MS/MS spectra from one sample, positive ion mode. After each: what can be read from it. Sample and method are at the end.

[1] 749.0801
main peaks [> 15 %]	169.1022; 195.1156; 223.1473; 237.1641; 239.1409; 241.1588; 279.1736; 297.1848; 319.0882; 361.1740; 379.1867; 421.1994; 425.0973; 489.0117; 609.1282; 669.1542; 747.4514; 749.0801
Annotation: Low-mass fragments fit 169.1022 C13H13+. No formula scored well. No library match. It comes off at 5.8 min.

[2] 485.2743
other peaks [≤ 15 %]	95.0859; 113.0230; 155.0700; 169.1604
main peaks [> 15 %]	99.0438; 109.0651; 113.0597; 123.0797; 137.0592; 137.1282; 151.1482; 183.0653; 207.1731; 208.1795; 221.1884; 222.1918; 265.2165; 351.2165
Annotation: Low-mass fragments fit 151.1482 C11H19+, 113.0230 C5H5O3+, 95.0859 C7H11+. No formula scored well. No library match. It comes off at 5.3 min.

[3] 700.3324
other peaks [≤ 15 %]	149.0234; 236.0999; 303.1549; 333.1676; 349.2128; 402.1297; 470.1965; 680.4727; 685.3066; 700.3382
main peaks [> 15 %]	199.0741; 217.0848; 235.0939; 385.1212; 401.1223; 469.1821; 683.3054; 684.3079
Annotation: Losses from the precursor: NH3 to 683.3054. Ranked ion formulas (unconfirmed): C35H51NNaO12+ 0.11. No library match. It comes off at 8.2 min.

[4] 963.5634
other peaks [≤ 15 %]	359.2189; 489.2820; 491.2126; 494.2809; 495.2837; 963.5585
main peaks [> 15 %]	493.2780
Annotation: Ion formula probably C50H84NaO16+. (p = 0.84). It comes off at 5.9 min.
Fragment ions: 963.5585: C50H84NaO16+ precursor; 359.2189: C20H32NaO4+

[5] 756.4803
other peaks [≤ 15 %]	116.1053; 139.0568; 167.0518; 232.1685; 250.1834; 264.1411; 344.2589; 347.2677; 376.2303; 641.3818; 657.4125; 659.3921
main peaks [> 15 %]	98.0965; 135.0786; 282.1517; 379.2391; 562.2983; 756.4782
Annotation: Low-mass fragments fit 98.0965 C6H12N+. No formula scored well. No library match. It comes off at 8.9 min.

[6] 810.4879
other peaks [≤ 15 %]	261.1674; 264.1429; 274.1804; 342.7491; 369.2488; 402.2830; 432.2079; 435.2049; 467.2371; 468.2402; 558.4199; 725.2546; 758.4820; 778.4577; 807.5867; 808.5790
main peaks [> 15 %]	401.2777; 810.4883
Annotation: Losses from the precursor: CH4O to 778.4577. No formula scored well. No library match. It comes off at 8.6 min.

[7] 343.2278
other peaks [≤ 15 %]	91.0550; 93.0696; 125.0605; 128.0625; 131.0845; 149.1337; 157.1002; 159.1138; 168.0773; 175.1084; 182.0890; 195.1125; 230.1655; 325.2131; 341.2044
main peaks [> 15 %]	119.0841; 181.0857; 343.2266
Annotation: The ion is C22H31O3+. It comes off at 5.8 min.

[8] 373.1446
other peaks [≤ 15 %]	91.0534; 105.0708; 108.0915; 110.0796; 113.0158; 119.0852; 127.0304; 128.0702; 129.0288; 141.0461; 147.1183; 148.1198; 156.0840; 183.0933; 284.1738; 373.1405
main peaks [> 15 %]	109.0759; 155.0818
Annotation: Low-mass fragments fit 119.0852 C9H11+, 109.0759 C6H9N2+. No formula scored well. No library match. It comes off at 6.7 min.

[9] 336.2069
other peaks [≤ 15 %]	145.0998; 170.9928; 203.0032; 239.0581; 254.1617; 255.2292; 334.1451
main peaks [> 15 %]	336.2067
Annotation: Ion formula probably C21H26N3O+. This scan alone may not settle the call. It comes off at 7.5 min.

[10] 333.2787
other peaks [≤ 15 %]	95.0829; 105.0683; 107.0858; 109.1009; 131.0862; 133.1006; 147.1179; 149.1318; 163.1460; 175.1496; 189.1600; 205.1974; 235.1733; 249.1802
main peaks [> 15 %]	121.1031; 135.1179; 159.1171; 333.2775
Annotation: The ion is C22H37O2+. It comes off at 8.8 min.

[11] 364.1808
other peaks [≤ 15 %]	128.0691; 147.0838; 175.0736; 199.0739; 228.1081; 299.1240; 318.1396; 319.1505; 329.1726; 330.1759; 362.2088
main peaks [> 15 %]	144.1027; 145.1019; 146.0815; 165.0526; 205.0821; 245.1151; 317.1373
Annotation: Low-mass fragments fit 146.0815 C6H12NO3+, 145.1019 C11H13+, 144.1027 C7H14NO2+. No formula scored well. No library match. It comes off at 3.3 min.

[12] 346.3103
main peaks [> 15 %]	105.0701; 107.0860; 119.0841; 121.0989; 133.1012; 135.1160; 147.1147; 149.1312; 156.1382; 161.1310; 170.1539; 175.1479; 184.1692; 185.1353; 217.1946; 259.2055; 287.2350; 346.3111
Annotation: Losses from the precursor: C3H9N to 287.2350. Low-mass fragments fit 133.1012 C10H13+, 107.0860 C8H11+, 105.0701 C8H9+. Ranked ion formulas (unconfirmed): C23H40NO+ 0.42. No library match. It comes off at 8.1 min.

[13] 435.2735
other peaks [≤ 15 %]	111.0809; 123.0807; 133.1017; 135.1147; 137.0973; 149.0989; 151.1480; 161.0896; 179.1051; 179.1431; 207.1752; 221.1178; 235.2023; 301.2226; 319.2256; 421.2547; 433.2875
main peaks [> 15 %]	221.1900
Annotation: Low-mass fragments fit 151.1480 C11H19+, 123.0807 C8H11O+, 111.0809 C7H11O+. No formula scored well. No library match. It comes off at 6.8 min.

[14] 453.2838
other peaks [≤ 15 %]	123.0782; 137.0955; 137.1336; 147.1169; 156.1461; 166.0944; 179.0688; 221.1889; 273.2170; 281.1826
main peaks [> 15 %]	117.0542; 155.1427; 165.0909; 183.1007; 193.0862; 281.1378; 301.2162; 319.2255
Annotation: Low-mass fragments fit 147.1169 C11H15+, 117.0542 C5H9O3+. No formula scored well. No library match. It comes off at 5.4 min.

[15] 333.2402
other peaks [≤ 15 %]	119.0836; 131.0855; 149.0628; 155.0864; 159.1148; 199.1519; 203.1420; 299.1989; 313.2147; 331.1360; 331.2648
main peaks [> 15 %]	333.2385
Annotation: Ion formula probably C19H34NaO3+. It comes off at 7.0 min.

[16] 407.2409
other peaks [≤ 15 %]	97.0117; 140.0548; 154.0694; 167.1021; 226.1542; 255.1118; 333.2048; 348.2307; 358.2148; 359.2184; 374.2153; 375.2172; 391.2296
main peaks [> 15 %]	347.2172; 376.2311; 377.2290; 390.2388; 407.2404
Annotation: Losses from the precursor: CH2O to 377.2290, C2H4O2 to 347.2172. No formula scored well. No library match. It comes off at 3.3 min.

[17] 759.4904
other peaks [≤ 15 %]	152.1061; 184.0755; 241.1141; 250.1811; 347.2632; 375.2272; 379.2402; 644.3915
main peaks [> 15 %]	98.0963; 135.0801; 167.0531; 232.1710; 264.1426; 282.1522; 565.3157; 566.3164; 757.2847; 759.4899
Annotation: Low-mass fragments fit 98.0963 C6H12N+. No formula scored well. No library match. It comes off at 8.2 min.

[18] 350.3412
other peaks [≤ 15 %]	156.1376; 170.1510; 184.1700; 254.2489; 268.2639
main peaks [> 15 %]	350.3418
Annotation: Likely amylamine-C18:2, CCCCCC=CCC=CCCCCCCCC(=O)NCCCCC or a close isomer (C23H43NO, [M+H]+). (p = 0.81). It comes off at 9.1 min.
Candidates for C23H43NO [M+H]+, with the chance of each: 28% amylamine-C18:2, CCCCCC=CCC=CCCCCCCCC(=O)NCCCCC; 5% N-[(9Z,12Z)-octadeca-9,12-dienyl]pentanamide, CCCCCC=CCC=CCCCCCCCCNC(=O)CCCC; 5% N-[(9Z,12Z)-nonadeca-9,12-dienyl]butanamide, CCCCCCC=CCC=CCCCCCCCCNC(=O)CCC; 62% not listed
Fragment ions: 350.3418: C23H44NO+ precursor; 268.2639: C17H34NO+; 254.2489: C16H32NO+; 184.1700: C11H22NO+; 156.1376: C9H18NO+

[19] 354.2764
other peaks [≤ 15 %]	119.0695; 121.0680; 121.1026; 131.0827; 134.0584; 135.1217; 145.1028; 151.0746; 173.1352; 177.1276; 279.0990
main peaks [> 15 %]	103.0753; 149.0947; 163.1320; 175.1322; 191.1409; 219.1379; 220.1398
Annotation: Low-mass fragments fit 163.1320 C8H19O3+, 119.0695 C5H11O3+. No formula scored well. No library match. It comes off at 4.0 min.

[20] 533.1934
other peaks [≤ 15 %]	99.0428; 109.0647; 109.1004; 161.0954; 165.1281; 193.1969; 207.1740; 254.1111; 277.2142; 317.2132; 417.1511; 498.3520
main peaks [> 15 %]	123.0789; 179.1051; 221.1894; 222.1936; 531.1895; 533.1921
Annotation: Low-mass fragments fit 165.1281 C11H17O+, 109.1004 C8H13+. No formula scored well. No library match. It comes off at 7.8 min.

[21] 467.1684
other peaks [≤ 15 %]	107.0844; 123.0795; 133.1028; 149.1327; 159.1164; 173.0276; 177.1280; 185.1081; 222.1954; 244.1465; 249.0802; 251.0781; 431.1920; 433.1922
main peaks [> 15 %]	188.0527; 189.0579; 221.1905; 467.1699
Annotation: Losses from the precursor: HCl to 431.1920. Low-mass fragments fit 159.1164 C12H15+, 149.1327 C11H17+. No formula scored well. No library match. It comes off at 7.4 min.

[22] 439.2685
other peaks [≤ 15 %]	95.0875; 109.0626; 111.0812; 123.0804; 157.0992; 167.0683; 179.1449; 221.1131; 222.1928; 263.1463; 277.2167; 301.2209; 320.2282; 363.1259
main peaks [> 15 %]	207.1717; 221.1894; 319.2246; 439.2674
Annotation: Losses from the precursor: C6H10O5 to 277.2167. Low-mass fragments fit 111.0812 C7H11O+. No formula scored well. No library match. It comes off at 4.8 min.

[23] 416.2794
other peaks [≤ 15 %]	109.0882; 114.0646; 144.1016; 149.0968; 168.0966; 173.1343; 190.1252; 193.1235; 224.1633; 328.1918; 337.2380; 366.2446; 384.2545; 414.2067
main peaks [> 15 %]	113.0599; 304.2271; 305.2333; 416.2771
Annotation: Ion formula probably C25H38NO4+. (p = 0.88). It comes off at 6.7 min.
Fragment ions: 416.2771: C25H38NO4+ precursor; 384.2545: C24H34NO3+; 366.2446: C24H32NO2+; 337.2380: C20H33O4+; 328.1918: C20H26NO3+; 304.2271: C19H30NO2+; 224.1633: C13H22NO2+; 193.1235: C12H17O2+; 149.0968: C10H13O+; 144.1016: C7H14NO2+; 113.0599: C6H9O2+

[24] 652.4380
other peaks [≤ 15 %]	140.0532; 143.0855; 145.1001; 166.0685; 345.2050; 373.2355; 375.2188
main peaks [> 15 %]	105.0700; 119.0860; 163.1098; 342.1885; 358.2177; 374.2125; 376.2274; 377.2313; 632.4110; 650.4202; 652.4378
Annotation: Low-mass fragments fit 143.0855 C11H11+, 119.0860 C9H11+, 105.0700 C8H9+. No formula scored well. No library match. It comes off at 8.9 min.

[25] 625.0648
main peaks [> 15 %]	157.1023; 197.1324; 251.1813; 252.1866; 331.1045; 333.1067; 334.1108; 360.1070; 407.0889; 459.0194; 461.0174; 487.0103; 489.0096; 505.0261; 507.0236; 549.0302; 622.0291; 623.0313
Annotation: No formula scored well. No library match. It comes off at 5.1 min.

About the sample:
Organism: Cyanobacteria
Acquired on: maXis
Dataset: Cyanobacteria Plate 32 33 34
